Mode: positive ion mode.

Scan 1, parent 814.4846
57.033,"6" C3H5O+
57.070,"7" C4H9+
69.070,"2"
71.086,"9" C5H11+
85.101,"7" C6H13+
86.097,"5" C5H12N+
99.117,"2"
120.965,"2"
123.117,"1"
125.000,"2"
184.073,"100"
185.076,"7"
207.998,"9" C3H8NNaO6P+
263.126,"1"
277.180,"2"
278.183,"2"
331.187,"3"
347.181,"1"
401.241,"4"
597.447,"2"
598.448,"2"
629.475,"71"
630.478,"35"
631.481,"5"
647.482,"5"
648.485,"2"
727.449,"7" C37H69NaO10P+ (loss of C3H5NO2)
728.453,"2"
Interpretation: Tentative composition C40H74NNaO12P+. Class: Glycerophospholipids. Observed at 502 s.

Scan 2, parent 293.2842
55.017,"15" C3H3O+
55.054,"100" C4H7+
57.034,"28" C3H5O+
57.070,"50" C4H9+
67.054,"63" C5H7+
68.055,"4"
69.070,"25" C5H9+
71.048,"4" C4H7O+
71.084,"5"
72.051,"3"
77.038,"9" C6H5+
79.054,"31" C6H7+
81.070,"33" C6H9+
83.049,"35" C5H7O+
83.085,"8" C6H11+
91.052,"5"
93.069,"24"
95.085,"28" C7H11+ (loss of C13H26O)
96.089,"3"
105.070,"10" C8H9+ (loss of C12H28O)
108.089,"6"
109.063,"4"
109.100,"19"
121.100,"16"
142.077,"6"
151.111,"6" C10H15O+ (loss of C10H22)
165.127,"6" C11H17O+ (loss of C9H20)
166.077,"8"
Interpretation: Likely formula C20H36O ([M+H]+, ion C20H37O+). Observed at 509 s.

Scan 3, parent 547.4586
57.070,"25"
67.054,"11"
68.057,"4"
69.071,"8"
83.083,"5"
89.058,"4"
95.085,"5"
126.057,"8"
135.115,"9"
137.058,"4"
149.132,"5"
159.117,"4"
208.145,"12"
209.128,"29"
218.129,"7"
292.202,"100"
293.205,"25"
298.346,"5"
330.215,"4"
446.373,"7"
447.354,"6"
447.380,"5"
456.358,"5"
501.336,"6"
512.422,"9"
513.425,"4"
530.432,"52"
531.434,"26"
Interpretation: Mass differences fit NH3 to 530.432. Candidate ion formulas, none certain: C32H59N4O3+ (score 0.88, explains 69%). Assuming C32H59N4O3+: fragments: 530.432 C32H56N3O3+, 512.422 C32H54N3O2+, 446.373 C27H48N3O2+, 298.346 C20H44N+, 292.202 C16H26N3O2+, 218.129 C12H16N3O+, 209.128 C11H17N2O2+, 208.145 C11H18N3O+, 149.132 C11H17+, 95.085 C7H11+, 67.054 C5H7+, 57.070 C4H9+. Observed at 516 s.

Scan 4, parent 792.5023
57.033,"19" C3H5O+
57.070,"13" C4H9+
71.086,"26" C5H11+
85.101,"17" C6H13+
89.059,"3"
98.103,"2"
99.116,"10"
113.131,"3"
169.196,"5" C12H25+
184.073,"19" C5H15NO4P+
225.257,"8" C16H33+
277.179,"9" C17H25O3+
281.284,"17" C19H37O+
282.289,"4"
364.211,"5" C20H30NO5+
433.773,"2"
484.304,"3"
575.467,"100" C36H63O5+
576.470,"58"
577.474,"9"
607.493,"81" C37H67O6+ (loss of C3H8NO6P)
608.496,"63"
609.500,"6"
610.497,"3"
760.474,"28" C39H71NO11P+ (loss of CH4O)
761.479,"18"
762.477,"2"
792.502,"15" C40H75NO12P+ (precursor)
Interpretation: Likely formula C40H74NO12P ([M+H]+, ion C40H75NO12P+). Observed at 517 s.

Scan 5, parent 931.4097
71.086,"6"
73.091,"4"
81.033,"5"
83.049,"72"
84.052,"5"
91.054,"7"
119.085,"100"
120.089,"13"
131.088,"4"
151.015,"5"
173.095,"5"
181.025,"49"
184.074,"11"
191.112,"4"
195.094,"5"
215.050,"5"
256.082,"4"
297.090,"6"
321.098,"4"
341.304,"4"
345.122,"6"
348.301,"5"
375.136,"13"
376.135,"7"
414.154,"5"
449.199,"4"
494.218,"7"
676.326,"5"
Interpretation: Fragments with one fitting formula: 119.085 C9H11+, 91.054 C7H7+, 71.086 C5H11+. Observed at 517 s.

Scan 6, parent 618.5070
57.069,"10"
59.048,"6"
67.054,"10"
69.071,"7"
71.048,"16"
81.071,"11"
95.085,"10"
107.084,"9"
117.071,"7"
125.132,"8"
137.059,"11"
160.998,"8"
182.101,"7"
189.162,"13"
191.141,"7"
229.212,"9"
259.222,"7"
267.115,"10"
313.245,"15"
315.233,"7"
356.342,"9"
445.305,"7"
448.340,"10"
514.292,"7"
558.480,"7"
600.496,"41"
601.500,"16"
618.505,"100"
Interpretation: Mass differences fit H2O to 600.496. Fragments with one fitting formula: 125.132 C9H17+, 95.085 C7H11+, 81.071 C6H9+, 69.071 C5H9+, 67.054 C5H7+, 57.069 C4H9+. Observed at 518 s.

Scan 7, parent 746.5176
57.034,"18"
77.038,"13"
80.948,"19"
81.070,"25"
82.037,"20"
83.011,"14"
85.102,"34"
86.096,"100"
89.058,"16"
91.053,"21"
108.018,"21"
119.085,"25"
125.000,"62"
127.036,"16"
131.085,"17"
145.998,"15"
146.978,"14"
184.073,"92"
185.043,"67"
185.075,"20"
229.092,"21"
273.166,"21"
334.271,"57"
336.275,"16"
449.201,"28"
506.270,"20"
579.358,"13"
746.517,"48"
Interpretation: Fragments with one fitting formula: 131.085 C10H11+, 119.085 C9H11+, 91.053 C7H7+, 86.096 C5H12N+, 85.102 C6H13+, 81.070 C6H9+, 77.038 C6H5+, 57.034 C3H5O+. Commonly read as 91.053 (benzyl or tropylium), though other structures fit. Observed at 519 s.

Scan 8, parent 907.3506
57.069,"7" C4H9+
69.069,"3" C5H9+
81.069,"3" C6H9+
85.064,"4" C5H9O+
85.101,"3" C6H13+
119.084,"5"
121.100,"3" C9H13+
125.001,"2"
133.099,"2"
140.071,"2"
146.980,"2"
171.117,"2" C13H15+
184.072,"5"
191.178,"2"
234.146,"2"
325.156,"2"
387.171,"2"
416.145,"2"
485.182,"2"
486.193,"3"
515.196,"30"
516.199,"7"
524.497,"3"
546.304,"2"
572.288,"2"
608.289,"2"
638.325,"2"
907.350,"100" C53H58NaO8P2+ (precursor)
Interpretation: Tentatively CC(C)(c1ccccc1)c1ccc(OP2(=O)OCC3(CO2)COP(=O)(Oc2ccc(C(C)(C)c4ccccc4)cc2C(C)(C)c2ccccc2)OC3)c(C(C)(C)c2ccccc2)c1 (C53H58O8P2, [M+Na]+). This ion alone may not settle the call. Observed at 526 s.

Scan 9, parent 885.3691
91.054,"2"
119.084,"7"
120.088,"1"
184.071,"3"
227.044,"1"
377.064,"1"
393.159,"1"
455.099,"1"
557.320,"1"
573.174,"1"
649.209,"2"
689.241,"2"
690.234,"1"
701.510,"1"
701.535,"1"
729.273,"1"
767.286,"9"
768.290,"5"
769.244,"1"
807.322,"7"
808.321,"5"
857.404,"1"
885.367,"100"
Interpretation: Mass differences fit C6H6 to 807.322. Fragments with one fitting formula: 91.054 C7H7+. Commonly read as 91.054 (benzyl or tropylium), though other structures fit. Observed at 527 s.

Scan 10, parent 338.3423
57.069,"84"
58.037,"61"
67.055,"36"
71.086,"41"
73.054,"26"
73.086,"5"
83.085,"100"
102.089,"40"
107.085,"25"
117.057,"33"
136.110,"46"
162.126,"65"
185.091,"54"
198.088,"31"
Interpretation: Tentative composition C22H44NO+. Some main peaks are unassigned, so the spectrum may be mixed. Observed at 532 s.

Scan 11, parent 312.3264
55.056,"18"
57.070,"100" C4H9+
58.073,"19"
68.024,"9"
69.070,"12" C5H9+
71.085,"19" C5H11+
72.044,"85" C3H6NO+
73.047,"7"
74.061,"6"
82.065,"10" C5H8N+
85.065,"12" C5H9O+
100.075,"8" C5H10NO+
102.089,"25"
109.101,"7" C8H13+
116.106,"20" C6H14NO+ (loss of C14H28)
121.066,"7"
122.057,"11"
130.123,"6" C7H16NO+ (loss of C13H26)
145.100,"11"
158.095,"12"
167.080,"6"
172.076,"9"
173.096,"11"
179.084,"11"
196.123,"11"
199.084,"6"
282.197,"7"
312.324,"8" C20H42NO+ (precursor)
Interpretation: A weak lead: FA 18:0 amide of dimethylamine, C20H41NO, [M+H]+. Observed at 538 s.

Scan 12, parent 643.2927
55.017,"28" C3H3O+
79.053,"40"
82.067,"31"
85.102,"49"
93.070,"28" C7H9+
95.086,"39" C7H11+
109.063,"46" C5H10NaO+
109.099,"29"
111.116,"49"
132.087,"38"
137.058,"100" C6H10NaO2+
141.053,"46" C5H10NaO3+
147.079,"43"
161.094,"35" C9H14NaO+
163.112,"37" C11H15O+
167.104,"33" C8H16NaO2+
191.141,"37" C11H20NaO+
192.091,"28"
213.146,"48" C10H22NaO3+
236.172,"30"
249.141,"32"
312.294,"46"
317.132,"41" C25H17+
325.270,"44" C18H38NaO3+
326.231,"36"
331.187,"28"
335.187,"38" C14H34NaO3P2+
349.193,"30"
Interpretation: Likely formula C33H50O7P2 ([M+Na]+, ion C33H50NaO7P2+). This ion alone may not settle the call. Observed at 539 s.

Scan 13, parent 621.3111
69.070,"15" C5H9+
89.059,"11"
155.108,"12"
161.096,"14" C11H13O+
185.130,"21"
192.102,"15"
215.141,"32"
219.120,"16"
223.051,"19" C11H12O3P+
224.058,"23" C11H13O3P+•
243.171,"12"
264.270,"25"
271.205,"38" C19H27O+
272.211,"26"
279.113,"43"
287.234,"11"
313.293,"14"
335.177,"84"
350.236,"18"
453.121,"34" C21H27O7P2+ (loss of C12H24)
490.415,"16"
509.184,"100" C25H35O7P2+ (loss of C8H16)
510.188,"54"
565.250,"62" C29H43O7P2+ (loss of C4H8)
566.252,"14"
572.472,"12"
590.477,"12"
621.309,"68" C33H51O7P2+ (precursor)
Interpretation: Likely formula C33H50O7P2 ([M+H]+, ion C33H51O7P2+). This scan alone may not settle the call. Observed at 539 s.
Structure candidates for C33H50O7P2 [M+H]+, most likely first: CC(C)(C)c1ccc(OP2OCC3(CO2)COP(=O)(Oc2ccc(C(C)(C)C)cc2C(C)(C)C)OC3)c(C(C)(C)C)c1 (0.10); CC(C)(C)c1ccc(OP2(=O)CC3(CO2)COP(=O)(Oc2ccc(C(C)(C)C)cc2C(C)(C)C)OC3)c(C(C)(C)C)c1 (in silico) (0.03); none of these (0.87)

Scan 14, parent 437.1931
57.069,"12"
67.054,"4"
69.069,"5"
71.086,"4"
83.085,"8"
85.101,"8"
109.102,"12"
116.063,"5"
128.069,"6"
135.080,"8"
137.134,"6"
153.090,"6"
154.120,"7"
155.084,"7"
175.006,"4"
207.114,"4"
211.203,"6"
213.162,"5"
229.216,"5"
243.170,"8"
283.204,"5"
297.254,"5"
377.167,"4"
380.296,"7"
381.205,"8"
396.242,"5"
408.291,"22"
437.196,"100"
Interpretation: Fragments with one fitting formula: 109.102 C8H13+, 85.101 C6H13+, 83.085 C6H11+, 71.086 C5H11+, 69.069 C5H9+, 67.054 C5H7+. Observed at 543 s.

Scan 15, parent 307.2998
55.055,"4" C4H7+
56.058,"2"
57.070,"13" C4H9+
69.070,"13" C5H9+
71.049,"2" C4H7O+
72.089,"2"
81.069,"16" C6H9+
83.086,"4" C6H11+
85.101,"8" C6H13+
95.085,"10" C7H11+
96.089,"2"
112.120,"3"
121.101,"3" C9H13+ (loss of C12H26O)
123.115,"5"
135.117,"2" C10H15+ (loss of C11H24O)
149.131,"4"
151.111,"2" C10H15O+ (loss of C11H24)
153.126,"3"
165.164,"2" C12H21+ (loss of C9H18O)
167.143,"9" C11H19O+ (loss of C10H20)
177.165,"2" C13H21+ (loss of C8H18O)
195.172,"2"
209.191,"4" C14H25O+ (loss of C7H14)
223.204,"4" C15H27O+ (loss of C6H12)
224.207,"2"
237.221,"12" C16H29O+ (loss of C5H10)
290.294,"2"
307.300,"100" C21H39O+ (precursor)
Interpretation: Tentative composition C21H39O+. Observed at 544 s.

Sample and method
Organism: Tunicata
Mass spectrometer: 6545 Q-TOF LC/MS
Study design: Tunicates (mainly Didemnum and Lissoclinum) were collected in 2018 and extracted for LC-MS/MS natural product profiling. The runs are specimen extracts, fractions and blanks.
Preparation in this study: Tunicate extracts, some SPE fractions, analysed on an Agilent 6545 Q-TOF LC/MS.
Method: Agilent 6545 Q-TOF LC/MS
Material: tunicate
Data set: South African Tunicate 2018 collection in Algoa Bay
